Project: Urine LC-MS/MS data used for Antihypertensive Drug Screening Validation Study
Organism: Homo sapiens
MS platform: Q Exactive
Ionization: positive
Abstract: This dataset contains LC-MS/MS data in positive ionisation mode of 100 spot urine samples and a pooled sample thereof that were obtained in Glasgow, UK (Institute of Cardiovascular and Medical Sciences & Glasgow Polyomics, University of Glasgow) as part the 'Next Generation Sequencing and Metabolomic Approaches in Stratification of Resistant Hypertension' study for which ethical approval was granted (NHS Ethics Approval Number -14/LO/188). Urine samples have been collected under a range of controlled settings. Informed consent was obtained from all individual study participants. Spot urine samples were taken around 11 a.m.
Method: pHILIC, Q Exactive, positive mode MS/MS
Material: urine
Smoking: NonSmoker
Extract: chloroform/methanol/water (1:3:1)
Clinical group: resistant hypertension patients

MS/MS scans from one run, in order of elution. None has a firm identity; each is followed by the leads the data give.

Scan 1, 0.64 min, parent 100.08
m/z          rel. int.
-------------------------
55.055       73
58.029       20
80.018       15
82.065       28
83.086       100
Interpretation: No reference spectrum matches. No confident formula.

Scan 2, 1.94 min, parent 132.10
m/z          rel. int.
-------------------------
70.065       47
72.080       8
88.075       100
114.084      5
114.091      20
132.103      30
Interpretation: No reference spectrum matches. No confident formula. By mass alone: 114.091 C6H12NO+, 88.075 C4H10NO+, 72.080 C4H10N+, 70.065 C4H8N+. Possible markers: 70.065 (proline immonium).

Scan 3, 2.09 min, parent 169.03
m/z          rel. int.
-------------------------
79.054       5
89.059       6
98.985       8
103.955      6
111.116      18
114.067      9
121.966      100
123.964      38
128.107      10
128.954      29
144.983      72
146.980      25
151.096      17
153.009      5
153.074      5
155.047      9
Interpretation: Likely inorganic or metal-containing ion. Estimated probability 0.80.

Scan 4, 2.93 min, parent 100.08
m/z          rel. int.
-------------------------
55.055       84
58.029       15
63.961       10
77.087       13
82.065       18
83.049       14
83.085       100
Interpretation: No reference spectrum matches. No confident formula.

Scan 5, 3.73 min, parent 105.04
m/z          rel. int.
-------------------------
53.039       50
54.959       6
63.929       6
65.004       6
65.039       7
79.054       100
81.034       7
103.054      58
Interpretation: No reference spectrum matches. No confident formula.

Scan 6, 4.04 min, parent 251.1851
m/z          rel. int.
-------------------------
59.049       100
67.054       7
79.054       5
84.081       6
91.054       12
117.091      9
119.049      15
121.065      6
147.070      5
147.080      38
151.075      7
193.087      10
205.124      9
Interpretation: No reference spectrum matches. No confident formula. By mass alone: 117.091 C6H13O2+, 84.081 C5H10N+, 59.049 C3H7O+.

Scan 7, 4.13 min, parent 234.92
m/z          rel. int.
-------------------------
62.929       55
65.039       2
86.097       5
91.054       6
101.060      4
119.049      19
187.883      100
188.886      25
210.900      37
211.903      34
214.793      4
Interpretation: Likely inorganic or metal-containing ion. Estimated probability 0.80.

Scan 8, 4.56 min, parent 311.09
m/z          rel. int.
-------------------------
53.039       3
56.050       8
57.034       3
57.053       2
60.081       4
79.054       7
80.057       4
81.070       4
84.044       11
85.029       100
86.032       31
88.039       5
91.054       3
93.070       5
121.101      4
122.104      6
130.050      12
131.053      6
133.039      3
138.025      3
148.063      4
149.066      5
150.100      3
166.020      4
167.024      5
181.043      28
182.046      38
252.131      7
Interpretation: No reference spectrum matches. No confident formula. By mass alone: 130.050 C5H8NO3+, 85.029 C4H5O2+, 84.044 C4H6NO+, 79.054 C6H7+, 56.050 C3H6N+. Possible markers: 85.029 (the acylcarnitine marker).
